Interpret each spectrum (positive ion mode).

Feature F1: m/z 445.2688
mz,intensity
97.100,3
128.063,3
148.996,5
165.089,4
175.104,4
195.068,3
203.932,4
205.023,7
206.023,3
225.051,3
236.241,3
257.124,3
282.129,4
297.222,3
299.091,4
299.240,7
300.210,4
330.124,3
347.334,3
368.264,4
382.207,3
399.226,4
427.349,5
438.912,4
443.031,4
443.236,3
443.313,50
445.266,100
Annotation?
Ion formula probably C21H43NaO6P+. This ion alone may not settle the call. Observed at 9.7 min.

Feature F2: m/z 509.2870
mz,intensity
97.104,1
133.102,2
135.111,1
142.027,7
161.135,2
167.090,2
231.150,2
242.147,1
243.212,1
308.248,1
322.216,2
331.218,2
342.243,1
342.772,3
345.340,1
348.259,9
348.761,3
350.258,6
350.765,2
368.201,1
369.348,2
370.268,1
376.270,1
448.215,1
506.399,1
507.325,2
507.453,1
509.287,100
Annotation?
Ion formula probably C29H42NaO6+. A better scan would help confirm this. Observed at 9.7 min.

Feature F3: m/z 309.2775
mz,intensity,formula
81.070,7,C6H9+
83.088,8,
85.101,6,C6H13+
95.086,10,C7H11+
97.102,13,C7H13+
109.101,13,C8H13+
111.116,9,C8H15+ loss of C12H22O2
121.100,12,C9H13+ loss of C11H24O2
123.115,9,
125.129,7,
133.101,11,C10H13+ loss of C10H24O2
135.119,8,
151.112,9,C10H15O+ loss of C10H22O
161.133,13,
165.126,8,C11H17O+ loss of C9H20O
171.136,9,C10H19O2+ loss of C10H18
175.146,8,
179.142,6,C12H19O+ loss of C8H18O
179.179,16,C13H23+ loss of C7H14O2
181.149,5,
185.154,9,C11H21O2+ loss of C9H16
213.189,8,
227.204,7,
245.226,42,C18H29+ loss of C2H8O2
246.225,11,
263.236,100,C18H31O+ loss of C2H6O
264.236,22,
309.275,74,C20H37O2+ (precursor)
What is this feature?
Likely formula C20H36O2 ([M+H]+, ion C20H37O2+). Class: Fatty Acyls. A better scan would help confirm this. Confidence 0.80. Observed at 9.8 min.

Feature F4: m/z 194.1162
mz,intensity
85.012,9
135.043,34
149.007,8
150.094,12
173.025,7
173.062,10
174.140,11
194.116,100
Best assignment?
Ion formula probably C11H16NO2+. Observed at 9.7 min.

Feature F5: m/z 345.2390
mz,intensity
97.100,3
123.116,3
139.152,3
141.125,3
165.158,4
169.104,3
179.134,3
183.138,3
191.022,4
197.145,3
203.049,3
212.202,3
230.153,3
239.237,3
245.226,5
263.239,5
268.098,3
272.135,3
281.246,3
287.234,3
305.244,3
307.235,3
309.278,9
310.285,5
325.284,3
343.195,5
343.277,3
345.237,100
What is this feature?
Ion formula probably C20H34NaO3+. This ion alone may not settle the call. Observed at 9.8 min.

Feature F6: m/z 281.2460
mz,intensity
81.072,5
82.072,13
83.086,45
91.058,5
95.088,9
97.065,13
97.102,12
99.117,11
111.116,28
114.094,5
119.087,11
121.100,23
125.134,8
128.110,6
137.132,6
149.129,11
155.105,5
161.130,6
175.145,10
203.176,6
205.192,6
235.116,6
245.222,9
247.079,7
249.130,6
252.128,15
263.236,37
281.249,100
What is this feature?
Losses from the precursor: H2O to 263.236. Ranked ion formulas (unconfirmed): C18H33O2+ (53% of fragment height). Assuming C18H33O2+: fragments: 263.236 C18H31O+, 205.192 C15H25+, 155.105 C9H15O2+, 137.132 C10H17+, 121.100 C9H13+, 111.116 C8H15+, 99.117 C7H15+, 97.102 C7H13+, 97.065 C6H9O+, 83.086 C6H11+. Observed at 9.7 min.

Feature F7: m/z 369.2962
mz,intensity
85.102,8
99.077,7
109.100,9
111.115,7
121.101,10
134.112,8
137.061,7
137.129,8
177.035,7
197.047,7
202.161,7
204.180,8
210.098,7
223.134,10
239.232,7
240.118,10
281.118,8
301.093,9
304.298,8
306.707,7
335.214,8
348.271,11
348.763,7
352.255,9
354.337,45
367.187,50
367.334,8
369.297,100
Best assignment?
Ion formula probably C22H41O4+. A better scan would help confirm this. Observed at 9.7 min.

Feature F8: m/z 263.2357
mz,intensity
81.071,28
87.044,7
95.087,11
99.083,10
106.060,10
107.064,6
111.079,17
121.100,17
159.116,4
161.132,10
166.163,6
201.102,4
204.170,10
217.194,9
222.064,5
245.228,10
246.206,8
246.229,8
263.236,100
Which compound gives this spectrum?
Ion formula probably C18H31O+. May be an in-source fragment. Observed at 9.8 min.

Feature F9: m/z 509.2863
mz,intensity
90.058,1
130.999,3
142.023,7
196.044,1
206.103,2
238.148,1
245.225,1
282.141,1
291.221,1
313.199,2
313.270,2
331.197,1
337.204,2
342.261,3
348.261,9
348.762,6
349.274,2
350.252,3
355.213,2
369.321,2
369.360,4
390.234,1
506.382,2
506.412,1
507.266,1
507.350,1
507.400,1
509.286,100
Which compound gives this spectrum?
Ion formula probably C29H42NaO6+. A better scan would help confirm this. Observed at 9.6 min.

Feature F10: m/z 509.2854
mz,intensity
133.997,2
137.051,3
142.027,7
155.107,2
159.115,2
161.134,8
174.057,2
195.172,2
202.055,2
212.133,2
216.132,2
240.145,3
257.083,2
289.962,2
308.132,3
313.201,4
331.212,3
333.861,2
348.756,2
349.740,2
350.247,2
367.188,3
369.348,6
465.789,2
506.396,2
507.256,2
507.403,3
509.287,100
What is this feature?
Ion formula probably C29H42NaO6+. A better scan would help confirm this. Observed at 9.7 min.

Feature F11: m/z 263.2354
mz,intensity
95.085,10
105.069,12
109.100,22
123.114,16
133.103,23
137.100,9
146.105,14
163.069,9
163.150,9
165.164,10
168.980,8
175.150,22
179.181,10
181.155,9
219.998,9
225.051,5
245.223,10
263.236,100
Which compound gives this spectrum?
Ion formula probably C18H31O+. May be an in-source fragment. Observed at 9.8 min.

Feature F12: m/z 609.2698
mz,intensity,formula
387.304,2,
421.231,3,
459.216,2,
475.216,3,C28H31N2O5+ loss of C7H6N2O
476.225,4,
477.227,4,C30H29N4O2+ loss of C5H8O4
478.235,3,
485.232,3,
489.231,3,
490.224,2,
493.220,3,C30H29N4O3+ loss of C5H8O3
494.266,3,C33H36NO3+ loss of C2HN3O3
503.239,3,
504.254,2,C34H34NO3+ loss of CH3N3O3
522.264,3,C34H36NO4+ loss of CHN3O2
531.236,3,C33H31N4O3+ loss of C2H6O3
549.242,2,C33H33N4O4+ loss of C2H4O2
550.253,4,
559.235,7,C34H31N4O4+ loss of CH6O2
577.252,2,
591.260,8,C35H35N4O5+ loss of H2O
592.252,4,
606.399,4,
607.226,2,
607.266,2,
607.405,3,
607.479,2,
609.271,100,C35H37N4O6+ (precursor)
Best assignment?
Ion formula probably C35H37N4O6+. A better scan would help confirm this. Confidence 0.81. Observed at 9.7 min.

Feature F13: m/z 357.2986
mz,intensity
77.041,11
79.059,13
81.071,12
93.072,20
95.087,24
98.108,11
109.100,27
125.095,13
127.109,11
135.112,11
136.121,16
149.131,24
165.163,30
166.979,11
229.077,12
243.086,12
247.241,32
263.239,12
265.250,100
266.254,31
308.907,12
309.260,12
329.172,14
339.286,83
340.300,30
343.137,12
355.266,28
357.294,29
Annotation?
The ion is C21H41O4+. Observed at 9.8 min.

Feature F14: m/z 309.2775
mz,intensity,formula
81.069,12,C6H9+
83.087,36,C6H11+
93.069,11,C7H9+
95.088,11,
97.065,12,C6H9O+
97.102,8,C7H13+
109.102,18,
111.117,21,C8H15+ loss of C12H22O2
119.086,19,C9H11+ loss of C11H26O2
121.080,8,
123.082,14,
123.115,19,C9H15+ loss of C11H22O2
133.102,11,
138.134,7,
149.134,8,
161.132,27,C12H17+ loss of C8H20O2
165.164,21,C12H21+ loss of C8H16O2
179.179,9,C13H23+ loss of C7H14O2
207.172,12,C14H23O+ loss of C6H14O
225.180,8,
227.212,8,
245.223,68,C18H29+ loss of C2H8O2
246.229,31,
253.212,11,
263.198,8,
263.235,86,C18H31O+ loss of C2H6O
264.239,18,
309.277,100,C20H37O2+ (precursor)
Annotation?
Tentatively the lipid FA 18:2 ethyl ester (C20H36O2, [M+H]+). Confidence 0.57. Observed at 9.7 min.

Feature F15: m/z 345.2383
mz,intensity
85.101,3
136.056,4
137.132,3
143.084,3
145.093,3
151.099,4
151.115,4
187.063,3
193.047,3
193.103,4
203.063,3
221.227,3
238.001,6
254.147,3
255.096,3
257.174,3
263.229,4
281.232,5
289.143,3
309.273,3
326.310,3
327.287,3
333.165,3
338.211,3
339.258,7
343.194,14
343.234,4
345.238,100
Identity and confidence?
The ion is C20H34NaO3+. This ion alone may not settle the call. Observed at 9.8 min.

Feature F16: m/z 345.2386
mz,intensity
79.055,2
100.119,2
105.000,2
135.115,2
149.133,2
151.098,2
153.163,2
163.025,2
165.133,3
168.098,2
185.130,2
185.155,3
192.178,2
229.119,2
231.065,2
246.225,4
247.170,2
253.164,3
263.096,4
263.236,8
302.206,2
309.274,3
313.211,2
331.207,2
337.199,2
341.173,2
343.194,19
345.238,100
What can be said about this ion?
The ion is C20H34NaO3+. This ion alone may not settle the call. Observed at 9.8 min.

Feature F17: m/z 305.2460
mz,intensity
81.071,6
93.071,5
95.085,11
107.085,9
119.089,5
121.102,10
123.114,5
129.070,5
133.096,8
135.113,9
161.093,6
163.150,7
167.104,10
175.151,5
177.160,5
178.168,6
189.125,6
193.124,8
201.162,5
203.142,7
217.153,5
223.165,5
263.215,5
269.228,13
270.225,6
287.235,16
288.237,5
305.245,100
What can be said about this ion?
The ion is C20H33O2+. Observed at 9.8 min.

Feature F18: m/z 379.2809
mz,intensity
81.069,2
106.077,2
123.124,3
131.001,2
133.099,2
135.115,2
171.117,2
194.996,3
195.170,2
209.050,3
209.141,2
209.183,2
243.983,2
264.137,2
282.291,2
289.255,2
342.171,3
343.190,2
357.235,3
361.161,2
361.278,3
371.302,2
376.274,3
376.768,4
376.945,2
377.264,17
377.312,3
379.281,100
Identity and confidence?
Small ions: 171.117 C13H15+, 81.069 C6H9+. Observed at 9.8 min.

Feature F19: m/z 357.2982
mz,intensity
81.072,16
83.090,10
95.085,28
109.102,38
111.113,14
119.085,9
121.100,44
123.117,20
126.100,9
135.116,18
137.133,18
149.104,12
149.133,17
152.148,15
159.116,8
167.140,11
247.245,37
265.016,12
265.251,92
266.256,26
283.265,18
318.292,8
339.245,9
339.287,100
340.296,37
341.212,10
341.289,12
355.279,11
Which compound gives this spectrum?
Losses from the precursor: H2O to 339.287. Ranked ion formulas (unconfirmed): C21H41O4+ (49% of fragment height). Top candidate: [M+H]+ of C21H40O4. Assuming C21H41O4+: fragments: 339.287 C21H39O3+, 265.251 C18H33O+, 159.116 C12H15+, 135.116 C10H15+, 123.117 C9H15+, 121.100 C9H13+, 119.085 C9H11+, 95.085 C7H11+. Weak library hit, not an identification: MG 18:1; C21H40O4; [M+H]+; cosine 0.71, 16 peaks. Observed at 9.8 min.

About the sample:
Species: Mus musculus
Mass spectrometer: maXis
Preparation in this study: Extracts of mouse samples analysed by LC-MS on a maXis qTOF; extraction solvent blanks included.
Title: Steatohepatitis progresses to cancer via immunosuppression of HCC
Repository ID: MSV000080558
